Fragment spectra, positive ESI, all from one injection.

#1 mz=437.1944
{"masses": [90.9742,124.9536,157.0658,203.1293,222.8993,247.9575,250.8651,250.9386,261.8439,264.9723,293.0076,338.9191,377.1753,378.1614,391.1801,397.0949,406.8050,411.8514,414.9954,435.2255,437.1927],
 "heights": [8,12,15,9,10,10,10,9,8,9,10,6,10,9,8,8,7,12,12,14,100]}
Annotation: Tentative composition C24H30NaO6+. This ion alone may not settle the call. Observed at 346 s.

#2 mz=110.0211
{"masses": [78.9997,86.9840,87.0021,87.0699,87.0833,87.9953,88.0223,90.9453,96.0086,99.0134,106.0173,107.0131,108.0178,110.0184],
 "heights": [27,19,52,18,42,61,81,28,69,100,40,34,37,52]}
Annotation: No confident formula. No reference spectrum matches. Observed at 352 s.

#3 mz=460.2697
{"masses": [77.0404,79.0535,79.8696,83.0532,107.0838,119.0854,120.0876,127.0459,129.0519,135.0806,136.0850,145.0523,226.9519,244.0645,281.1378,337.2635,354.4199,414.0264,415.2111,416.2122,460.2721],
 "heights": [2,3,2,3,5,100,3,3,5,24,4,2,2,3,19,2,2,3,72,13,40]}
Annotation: Tentative composition C26H38NO6+. Observed at 366 s.
Peak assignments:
460.2721 = C26H38NO6+ precursor
415.2111 = C24H31O6+ (C2H7N lost)
281.1378 = C15H21O5+
135.0806 = C9H11O+
119.0854 = C9H11+

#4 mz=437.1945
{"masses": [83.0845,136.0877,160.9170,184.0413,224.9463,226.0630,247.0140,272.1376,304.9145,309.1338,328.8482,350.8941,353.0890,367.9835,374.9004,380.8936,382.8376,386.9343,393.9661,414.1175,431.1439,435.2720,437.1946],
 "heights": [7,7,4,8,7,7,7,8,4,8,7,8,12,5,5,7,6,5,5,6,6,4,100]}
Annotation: Tentative composition C24H30NaO6+. This ion alone may not settle the call. Observed at 368 s.

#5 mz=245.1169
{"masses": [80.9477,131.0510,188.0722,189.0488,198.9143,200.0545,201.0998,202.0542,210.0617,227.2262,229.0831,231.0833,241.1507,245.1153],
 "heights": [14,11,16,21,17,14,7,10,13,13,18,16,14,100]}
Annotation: Tentative composition C15H17O3+. Some main peaks are unassigned, so the spectrum may be mixed. Observed at 371 s.

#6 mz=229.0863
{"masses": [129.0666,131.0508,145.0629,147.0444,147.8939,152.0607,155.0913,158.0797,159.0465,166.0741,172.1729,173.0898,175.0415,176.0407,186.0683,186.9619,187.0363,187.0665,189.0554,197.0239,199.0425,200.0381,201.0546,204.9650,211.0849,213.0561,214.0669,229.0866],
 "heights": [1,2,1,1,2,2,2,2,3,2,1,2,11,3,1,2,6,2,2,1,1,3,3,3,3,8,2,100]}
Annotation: The ion is C14H13O3+. Observed at 373 s.

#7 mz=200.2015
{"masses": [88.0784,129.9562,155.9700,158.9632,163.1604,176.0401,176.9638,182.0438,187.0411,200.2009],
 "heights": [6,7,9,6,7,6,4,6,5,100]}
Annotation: Tentative composition C12H26NO+. This scan alone may not settle the call. Observed at 402 s.

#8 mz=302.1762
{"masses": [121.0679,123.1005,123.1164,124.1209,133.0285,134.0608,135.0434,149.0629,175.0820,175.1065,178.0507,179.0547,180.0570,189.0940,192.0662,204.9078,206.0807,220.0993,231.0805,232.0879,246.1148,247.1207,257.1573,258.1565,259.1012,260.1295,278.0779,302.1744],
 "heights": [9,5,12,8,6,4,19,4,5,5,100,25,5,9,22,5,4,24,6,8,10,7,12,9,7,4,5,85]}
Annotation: Likely formula C18H23NO3 ([M+H]+, ion C18H24NO3+). This scan alone may not settle the call. Observed at 403 s.
Peak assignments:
302.1744 = C18H24NO3+ precursor
260.1295 = C15H18NO3+ (C3H6 lost)
206.0807 = C11H12NO3+ (C7H12 lost)
192.0662 = C10H10NO3+
178.0507 = C9H8NO3+
135.0434 = C8H7O2+
134.0608 = C8H8NO+
133.0285 = C8H5O2+
123.1164 = C9H15+

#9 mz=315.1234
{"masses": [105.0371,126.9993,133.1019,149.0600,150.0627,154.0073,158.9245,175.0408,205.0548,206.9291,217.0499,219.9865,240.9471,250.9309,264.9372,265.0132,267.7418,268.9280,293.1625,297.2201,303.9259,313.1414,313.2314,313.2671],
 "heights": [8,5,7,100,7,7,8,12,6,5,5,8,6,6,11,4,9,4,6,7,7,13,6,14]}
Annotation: Tentatively Diethylene glycol dibenzoate, O=C(OCCOCCOC(=O)c1ccccc1)c1ccccc1 or a related isomer (C18H18O5, [M+H]+). This scan alone may not settle the call. Observed at 409 s.
Structure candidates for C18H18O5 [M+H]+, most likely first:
Diethylene glycol dibenzoate, O=C(OCCOCCOC(=O)c1ccccc1)c1ccccc1 0.31
not listed 0.69
Peak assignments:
217.0499 = C12H9O4+ (C6H10O lost)
149.0600 = C9H9O2+
133.1019 = C10H13+

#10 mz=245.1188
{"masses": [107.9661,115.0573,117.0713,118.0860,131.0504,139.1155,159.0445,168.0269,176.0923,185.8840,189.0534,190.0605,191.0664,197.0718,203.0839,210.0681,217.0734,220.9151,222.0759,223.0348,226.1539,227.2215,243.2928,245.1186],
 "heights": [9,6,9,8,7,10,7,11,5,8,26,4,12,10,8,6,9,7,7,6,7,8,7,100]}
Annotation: The ion is C15H17O3+. This scan alone may not settle the call. Observed at 431 s.

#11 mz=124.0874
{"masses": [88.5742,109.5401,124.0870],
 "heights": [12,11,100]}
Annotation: Tentative composition C6H10N3+. This scan alone may not settle the call. Observed at 437 s.

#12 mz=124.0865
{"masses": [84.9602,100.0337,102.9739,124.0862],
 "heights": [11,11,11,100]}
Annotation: Tentative composition C6H10N3+. Observed at 472 s.

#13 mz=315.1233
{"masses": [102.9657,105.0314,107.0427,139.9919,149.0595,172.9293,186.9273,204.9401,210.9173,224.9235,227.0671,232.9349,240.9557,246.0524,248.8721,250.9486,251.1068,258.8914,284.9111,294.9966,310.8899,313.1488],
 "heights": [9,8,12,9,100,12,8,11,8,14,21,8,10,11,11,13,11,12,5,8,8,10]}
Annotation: Tentative composition C18H19O5+. This scan alone may not settle the call. Observed at 477 s.
Structure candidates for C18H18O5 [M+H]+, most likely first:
Diethylene glycol dibenzoate, O=C(OCCOCCOC(=O)c1ccccc1)c1ccccc1 0.08
3-(3,4-dimethoxyphenyl)-7-methoxy-2,3-dihydrochromen-4-one, COc1ccc2c(c1)OCC(c1ccc(OC)c(OC)c1)C2=O 0.03
not listed 0.89
Peak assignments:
251.1068 = C17H15O2+ (CH2O2 + H2O lost)
149.0595 = C9H9O2+

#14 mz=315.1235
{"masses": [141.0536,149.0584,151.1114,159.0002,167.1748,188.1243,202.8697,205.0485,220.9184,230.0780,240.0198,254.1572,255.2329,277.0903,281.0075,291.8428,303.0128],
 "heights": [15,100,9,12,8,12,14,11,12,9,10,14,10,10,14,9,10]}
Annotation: Tentative formulas, best first: C18H19O5+, score 0.22. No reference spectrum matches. Observed at 510 s.

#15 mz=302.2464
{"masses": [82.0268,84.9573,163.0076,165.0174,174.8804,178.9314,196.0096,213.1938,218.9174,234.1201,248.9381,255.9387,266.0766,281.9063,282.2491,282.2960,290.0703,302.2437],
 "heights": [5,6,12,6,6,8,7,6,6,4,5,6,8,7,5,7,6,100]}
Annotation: Tentative composition C18H33NNaO+. This ion alone may not settle the call. Observed at 519 s.

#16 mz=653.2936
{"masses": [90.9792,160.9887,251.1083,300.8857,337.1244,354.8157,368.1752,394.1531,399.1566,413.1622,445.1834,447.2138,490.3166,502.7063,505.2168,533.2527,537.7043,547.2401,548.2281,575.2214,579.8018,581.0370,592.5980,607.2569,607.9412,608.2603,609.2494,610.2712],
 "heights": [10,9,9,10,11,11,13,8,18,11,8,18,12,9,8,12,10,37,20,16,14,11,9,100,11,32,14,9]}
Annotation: Likely formula C37H40N4O7 ([M+H]+, ion C37H41N4O7+). Likely class: Tetrapyrroles and derivatives. This scan alone may not settle the call. Observed at 568 s.
Peak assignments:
607.2569 = C35H35N4O6+ (C2H6O lost)
575.2214 = C35H31N2O6+ (C2H10N2O lost)
547.2401 = C31H35N2O7+
505.2168 = C30H33O7+
490.3166 = C34H40N3+
394.1531 = C25H20N3O2+
368.1752 = C24H22N3O+
337.1244 = C24H17O2+
251.1083 = C17H15O2+

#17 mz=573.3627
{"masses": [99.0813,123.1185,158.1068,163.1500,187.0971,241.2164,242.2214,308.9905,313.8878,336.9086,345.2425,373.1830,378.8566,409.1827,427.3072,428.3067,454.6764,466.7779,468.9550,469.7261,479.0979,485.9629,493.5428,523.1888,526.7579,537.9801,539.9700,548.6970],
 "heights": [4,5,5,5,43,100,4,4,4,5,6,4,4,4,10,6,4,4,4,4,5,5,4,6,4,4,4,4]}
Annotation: Tentative composition C30H53O10+. Observed at 580 s.
Peak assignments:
427.3072 = C24H43O6+
241.2164 = C15H29O2+
187.0971 = C9H15O4+
99.0813 = C6H11O+

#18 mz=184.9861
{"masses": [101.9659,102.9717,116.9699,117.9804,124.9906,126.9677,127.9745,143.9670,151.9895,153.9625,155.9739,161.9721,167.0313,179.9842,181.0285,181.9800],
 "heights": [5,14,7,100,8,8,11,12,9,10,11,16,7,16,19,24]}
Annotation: Likely inorganic or metal-containing ion. This scan alone may not settle the call. Observed at 588 s.

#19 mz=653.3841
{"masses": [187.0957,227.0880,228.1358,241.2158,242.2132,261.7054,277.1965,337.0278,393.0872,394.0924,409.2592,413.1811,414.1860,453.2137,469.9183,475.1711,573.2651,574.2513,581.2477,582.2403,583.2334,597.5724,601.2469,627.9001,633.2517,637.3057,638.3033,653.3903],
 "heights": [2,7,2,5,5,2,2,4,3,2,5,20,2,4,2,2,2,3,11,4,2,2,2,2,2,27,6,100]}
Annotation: Tentative composition C33H58NaO11+. This scan alone may not settle the call. Observed at 600 s.

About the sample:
Source: Citrus sinensis
Mass spectrometer: maXis 4G
Preparation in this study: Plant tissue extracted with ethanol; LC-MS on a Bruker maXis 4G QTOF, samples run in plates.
Genotype: rootstock: Swingle
Strain: Valencia
Hlb disease rating: 4.5
Material: Leaf
Health: Sick
Project: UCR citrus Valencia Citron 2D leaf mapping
